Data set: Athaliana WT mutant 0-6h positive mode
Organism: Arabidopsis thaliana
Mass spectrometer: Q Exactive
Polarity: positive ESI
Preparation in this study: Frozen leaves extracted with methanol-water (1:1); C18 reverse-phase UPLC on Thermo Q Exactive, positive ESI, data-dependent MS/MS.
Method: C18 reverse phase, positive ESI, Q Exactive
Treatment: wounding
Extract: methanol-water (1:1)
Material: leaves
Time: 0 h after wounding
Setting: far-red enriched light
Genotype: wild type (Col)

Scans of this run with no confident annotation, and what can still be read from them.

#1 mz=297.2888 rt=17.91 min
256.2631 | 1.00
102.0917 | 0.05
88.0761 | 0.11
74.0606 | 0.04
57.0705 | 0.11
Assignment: Ion formula probably C18H37N2O+.

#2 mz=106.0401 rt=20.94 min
106.0403 | 0.75 = C5H4N3+ precursor
79.0296 | 1.00 = C4H3N2+ (HCN lost)
66.0344 | 0.05 = C4H4N+ (CN2 lost)
65.0266 | 0.10
65.0221 | 0.05
52.0189 | 0.05 = C3H2N+ (C2H2N2 lost)
Assignment: Likely formula C5H3N3 ([M+H]+, ion C5H4N3+). (p = 0.79).
Possible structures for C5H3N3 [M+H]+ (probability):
- pyridazine-3-carbonitrile, N#Cc1cccnn1: 0.04
- 2-pyrazol-4-ylideneacetonitrile, N#CC=C1C=NN=C1: 0.04
- pyrrolo[3,4-c]pyrazole, C1=NC=C2C=NN=C12: 0.04
- not listed: 0.88

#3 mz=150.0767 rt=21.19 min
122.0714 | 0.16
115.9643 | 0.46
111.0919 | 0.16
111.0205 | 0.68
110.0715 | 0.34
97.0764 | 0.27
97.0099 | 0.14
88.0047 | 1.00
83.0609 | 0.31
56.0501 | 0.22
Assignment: Low-mass fragments fit 122.0714 C6H8N3+, 111.0919 C6H11N2+, 97.0764 C5H9N2+, 83.0609 C4H7N2+, 56.0501 C3H6N+. No formula scored well. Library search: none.

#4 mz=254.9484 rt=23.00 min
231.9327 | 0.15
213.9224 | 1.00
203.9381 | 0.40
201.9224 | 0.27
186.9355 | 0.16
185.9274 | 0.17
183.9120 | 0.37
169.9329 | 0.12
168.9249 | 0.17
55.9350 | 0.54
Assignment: Likely inorganic or metal-containing ion. (p = 0.80)

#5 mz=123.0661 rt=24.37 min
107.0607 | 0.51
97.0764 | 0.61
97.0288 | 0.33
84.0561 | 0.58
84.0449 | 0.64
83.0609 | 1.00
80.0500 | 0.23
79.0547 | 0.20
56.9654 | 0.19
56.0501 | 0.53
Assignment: Likely formula C5H6N4 ([M+H]+, ion C5H7N4+). Much of the strong signal is not assigned to this ion.

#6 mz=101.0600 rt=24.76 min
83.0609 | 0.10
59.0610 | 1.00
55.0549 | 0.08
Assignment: Low-mass fragments fit 59.0610 C2H7N2+, 55.0549 C4H7+. No formula scored well. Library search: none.

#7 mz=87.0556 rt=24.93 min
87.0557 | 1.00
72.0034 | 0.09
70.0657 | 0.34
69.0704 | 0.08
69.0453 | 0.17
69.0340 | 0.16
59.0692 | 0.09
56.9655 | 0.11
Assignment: Mass differences fit H2O to 69.0453. Low-mass fragments fit 69.0453 C3H5N2+. No formula scored well. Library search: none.
